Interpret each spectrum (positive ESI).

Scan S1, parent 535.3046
strong (>30%): 535.3040 [C25H47N2O8S+ precursor]
medium (5-30%): 126.0211 148.0055 [C4H6NO3S+] 160.0425 [C6H10NO2S+] 249.1845 [C16H25O2+] 410.2911 411.2881 [C19H43N2O5S+ (C6H4O3 lost)] 462.2714 533.2837
weak (<5%): 85.0267 120.0803 [C8H10N+] 133.0887 [C9H11N+•] 137.0939 144.1039 155.1026 333.0920 409.3098 480.2790 498.2831 499.2654 511.6855 520.2758
Assignment: C25H47N2O8S+; most likely C25H46N2O8S as [M+H]+. No structure assigned. A better scan would help confirm this. Confidence 0.74. Eluted at 4.4 min.
Ranked candidates for C25H46N2O8S [M+H]+: C[N+](C)(C)CC(CC(=O)[O-])OC(=O)CCCCCCCC=CCCCCCC(=O)NCCS(=O)(=O)O (in silico): 0.15; not listed: 0.85

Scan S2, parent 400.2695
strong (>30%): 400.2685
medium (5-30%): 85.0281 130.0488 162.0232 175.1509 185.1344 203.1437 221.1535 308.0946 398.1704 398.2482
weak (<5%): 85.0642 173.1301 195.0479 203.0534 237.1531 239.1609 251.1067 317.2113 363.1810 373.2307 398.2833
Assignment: Tentative composition C21H38NO6+. Eluted at 4.5 min.

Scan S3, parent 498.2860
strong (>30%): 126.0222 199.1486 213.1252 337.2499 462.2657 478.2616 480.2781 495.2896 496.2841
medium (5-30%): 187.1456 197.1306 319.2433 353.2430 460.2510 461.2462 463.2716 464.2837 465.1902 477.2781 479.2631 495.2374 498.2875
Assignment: Tentative composition C26H44NO6S+. Eluted at 4.5 min.

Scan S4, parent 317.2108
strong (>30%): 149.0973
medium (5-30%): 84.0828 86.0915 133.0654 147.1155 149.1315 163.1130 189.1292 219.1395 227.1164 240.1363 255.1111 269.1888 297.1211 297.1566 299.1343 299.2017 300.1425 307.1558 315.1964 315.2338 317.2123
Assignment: C20H29O3+; most likely C20H28O3 as [M+H]+. No structure assigned. Eluted at 4.6 min.

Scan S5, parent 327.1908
strong (>30%): 116.0709 [C5H10NO2+]
medium (5-30%): 86.0960 [C5H12N+] 87.0441 [C4H7O2+] 121.0802 147.1122 [C6H15N2O2+ (C10H12O3 lost)] 163.0651 163.1044 167.0838 168.1309 171.1165 [C13H15+ (C3H12N2O5 lost)] 184.1346 185.1371 187.1379 196.0326 196.1348 208.1478 213.1109 213.1347 263.1204 289.1741 325.2015 327.1916 [C16H27N2O5+ precursor]
Assignment: C16H27N2O5+; most likely C16H26N2O5 as [M+H]+. No structure assigned. Confidence 0.85. Eluted at 4.6 min.

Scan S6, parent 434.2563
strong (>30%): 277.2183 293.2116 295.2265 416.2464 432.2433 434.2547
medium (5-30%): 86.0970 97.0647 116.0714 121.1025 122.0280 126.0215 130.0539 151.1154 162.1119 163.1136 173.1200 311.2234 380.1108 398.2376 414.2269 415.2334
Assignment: Neutral losses: H2O to 416.2464. Small ions: 116.0714 C5H10NO2+, 86.0970 C5H12N+. Eluted at 4.7 min.

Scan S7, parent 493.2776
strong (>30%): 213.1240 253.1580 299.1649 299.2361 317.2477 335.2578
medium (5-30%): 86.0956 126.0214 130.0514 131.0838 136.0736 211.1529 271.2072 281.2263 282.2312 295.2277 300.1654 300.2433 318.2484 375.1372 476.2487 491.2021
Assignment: Small ions: 86.0956 C5H12N+. Eluted at 4.7 min.

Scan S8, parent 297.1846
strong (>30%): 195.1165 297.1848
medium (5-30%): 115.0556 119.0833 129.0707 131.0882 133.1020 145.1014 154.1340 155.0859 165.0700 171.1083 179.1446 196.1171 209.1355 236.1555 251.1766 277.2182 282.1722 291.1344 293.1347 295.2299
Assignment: Ion formula C20H25O2+; adduct and structure open. Eluted at 4.8 min.

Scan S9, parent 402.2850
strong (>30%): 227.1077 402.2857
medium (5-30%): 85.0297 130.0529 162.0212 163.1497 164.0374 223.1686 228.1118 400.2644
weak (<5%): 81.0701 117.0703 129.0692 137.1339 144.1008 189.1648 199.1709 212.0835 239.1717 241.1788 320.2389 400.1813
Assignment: Tentative composition C21H40NO6+. A better scan would help confirm this. Eluted at 4.8 min.

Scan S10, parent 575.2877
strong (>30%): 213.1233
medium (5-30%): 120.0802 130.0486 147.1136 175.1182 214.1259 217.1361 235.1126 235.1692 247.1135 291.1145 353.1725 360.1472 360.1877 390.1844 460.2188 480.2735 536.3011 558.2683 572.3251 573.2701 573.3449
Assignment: Small ions: 120.0802 C8H10N+. Eluted at 4.8 min.

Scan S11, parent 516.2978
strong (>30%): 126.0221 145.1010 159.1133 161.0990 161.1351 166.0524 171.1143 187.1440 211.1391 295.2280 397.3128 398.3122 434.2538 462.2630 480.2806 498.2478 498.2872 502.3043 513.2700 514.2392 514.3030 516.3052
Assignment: Tentative composition C26H46NO7S+. Eluted at 4.9 min.

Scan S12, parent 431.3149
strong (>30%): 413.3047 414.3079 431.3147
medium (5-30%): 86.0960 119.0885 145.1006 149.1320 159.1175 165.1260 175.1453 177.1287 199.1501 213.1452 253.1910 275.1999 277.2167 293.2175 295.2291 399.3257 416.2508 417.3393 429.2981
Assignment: Neutral losses: H2O to 413.3047. Small ions: 159.1175 C12H15+, 149.1320 C11H17+, 145.1006 C11H13+, 86.0960 C5H12N+. Eluted at 4.9 min.

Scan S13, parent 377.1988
strong (>30%): 277.2164 [C18H29O2+ (C3HClN2 lost)] 359.1883 [C21H28ClN2O+ (H2O lost)]
medium (5-30%): 81.0699 [C6H9+] 93.0704 [C7H9+] 130.0506 133.1017 [C10H13+] 135.1150 147.1167 [C11H15+] 149.1337 161.1340 162.0232 [C10H7Cl+•] 173.1201 195.1390 199.1102 278.2177 295.2280 [C21H29N+•] 360.1926 361.1853 362.1412 377.2000 [C21H30ClN2O2+ precursor]
weak (<5%): 95.0859 [C7H11+] 109.1025
Assignment: [M+H]+ of C21H29ClN2O2; best candidate, uncertain: CNCC(O)c1ccc(Cl)c(C(=O)NCC23CC4CC(CC(C4)C2)C3)c1. A better scan would help confirm this. Confidence 0.63. Eluted at 4.9 min.
Ranked candidates for C21H29ClN2O2 [M+H]+: CNCC(O)c1ccc(Cl)c(C(=O)NCC23CC4CC(CC(C4)C2)C3)c1: 0.63; not listed: 0.37

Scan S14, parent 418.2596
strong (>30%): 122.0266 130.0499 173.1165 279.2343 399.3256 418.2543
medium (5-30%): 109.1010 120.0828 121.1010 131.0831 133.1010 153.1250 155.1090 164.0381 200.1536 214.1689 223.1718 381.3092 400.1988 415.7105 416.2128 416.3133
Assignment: Small ions: 133.1010 C10H13+, 130.0499 C5H8NO3+, 121.1010 C9H13+, 109.1010 C8H13+. Eluted at 4.9 min.

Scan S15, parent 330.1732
strong (>30%): 209.1546 [C13H21O2+ (C3H7NO2S lost)] 225.1307 [C13H21OS+ (C3H7NO3 lost)] 330.1739 [C16H28NO4S+ precursor]
medium (5-30%): 88.0383 [C3H6NO2+] 122.0260 139.0214 [C7H7OS+ (C9H21NO3 lost)] 141.1281 [C9H17O+ (C7H11NO3S lost)] 208.1721 210.1571 226.1812 [C13H24NO2+ (C3H4O2S lost)] 244.1359 [C12H22NO2S+ (C4H6O2 lost)] 266.1566 [C15H24NOS+ (CH2O2 + H2O lost)] 270.1505 285.1860 312.1638 [C16H26NO3S+ (H2O lost)] 313.1499
weak (<5%): 163.1452 198.1301 [C11H20NS+ (C5H8O4 lost)] 226.1314 248.1597 267.1459 284.1741
Assignment: C16H28NO4S+; most likely C16H27NO4S as [M+H]+. No structure assigned. Confidence 0.90. Eluted at 5.0 min.

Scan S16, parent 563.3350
strong (>30%): 563.3352 [C27H51N2O8S+ precursor]
medium (5-30%): 126.0217 [C2H8NO3S+] 438.3221 [C25H44NO5+ (C2H7NO3S lost)] 439.3214 [C21H47N2O5S+ (C6H4O3 lost)]
weak (<5%): 85.0309 86.0960 [C5H12N+] 121.1018 [C9H13+] 144.1030 159.0922 [C10H11N2+] 159.1161 [C12H15+] 162.1110 259.2050 [C18H27O+] 276.2351 [C15H34NOS+] 277.2148 [C18H29O2+] 278.2210 361.2445 379.2442 [C17H35N2O7+ (C10H16OS lost)] 384.2170 391.2862 402.2303 [C20H36NO5S+ (C7H15NO3 lost)] 437.3347 561.3297
Assignment: Tentative composition C27H51N2O8S+. Confidence 0.72. Eluted at 5.1 min.
Ranked candidates for C27H50N2O8S [M+H]+: C[N+](C)(C)CC(CC(=O)[O-])OC(=O)CCCCCCCC=CCCCCCCCC(=O)NCCS(=O)(=O)O (in silico): 0.18; not listed: 0.82

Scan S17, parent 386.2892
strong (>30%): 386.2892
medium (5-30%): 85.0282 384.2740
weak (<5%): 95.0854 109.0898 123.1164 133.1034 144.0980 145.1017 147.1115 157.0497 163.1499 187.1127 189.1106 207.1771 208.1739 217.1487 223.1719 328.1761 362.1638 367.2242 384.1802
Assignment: Tentative composition C21H40NO5+. Eluted at 5.2 min.

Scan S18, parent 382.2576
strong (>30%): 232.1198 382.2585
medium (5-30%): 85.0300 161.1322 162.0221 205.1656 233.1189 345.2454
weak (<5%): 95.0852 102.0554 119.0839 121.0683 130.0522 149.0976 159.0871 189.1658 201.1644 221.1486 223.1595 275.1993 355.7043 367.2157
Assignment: Tentative composition C21H36NO5+. A better scan would help confirm this. Eluted at 5.2 min.

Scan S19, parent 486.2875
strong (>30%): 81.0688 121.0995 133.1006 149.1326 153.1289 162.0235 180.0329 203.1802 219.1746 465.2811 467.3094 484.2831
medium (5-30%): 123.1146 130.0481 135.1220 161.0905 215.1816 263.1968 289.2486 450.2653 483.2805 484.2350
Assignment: Tentative composition C25H44NO6S+. Eluted at 5.2 min.

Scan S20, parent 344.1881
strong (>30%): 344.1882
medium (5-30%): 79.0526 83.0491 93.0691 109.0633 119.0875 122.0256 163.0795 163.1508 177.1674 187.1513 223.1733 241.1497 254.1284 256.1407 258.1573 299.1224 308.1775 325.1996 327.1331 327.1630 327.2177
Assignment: Tentative composition C17H30NO4S+. A better scan would help confirm this. Eluted at 5.2 min.

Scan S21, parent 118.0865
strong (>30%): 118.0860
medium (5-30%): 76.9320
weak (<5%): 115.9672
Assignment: Tentative composition C5H12NO2+. A better scan would help confirm this. Eluted at 5.3 min.

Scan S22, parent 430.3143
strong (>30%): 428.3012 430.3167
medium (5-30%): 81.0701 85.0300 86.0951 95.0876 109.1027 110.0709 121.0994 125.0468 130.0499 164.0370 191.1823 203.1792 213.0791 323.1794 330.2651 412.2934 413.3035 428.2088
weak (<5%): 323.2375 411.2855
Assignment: Small ions: 130.0499 C5H8NO3+, 110.0709 C5H8N3+, 81.0701 C6H9+. Candidate ion formulas, none certain: C23H44NO6+, score 0.10. Eluted at 5.4 min.

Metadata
Species: Mus musculus
MS platform: maXis
Study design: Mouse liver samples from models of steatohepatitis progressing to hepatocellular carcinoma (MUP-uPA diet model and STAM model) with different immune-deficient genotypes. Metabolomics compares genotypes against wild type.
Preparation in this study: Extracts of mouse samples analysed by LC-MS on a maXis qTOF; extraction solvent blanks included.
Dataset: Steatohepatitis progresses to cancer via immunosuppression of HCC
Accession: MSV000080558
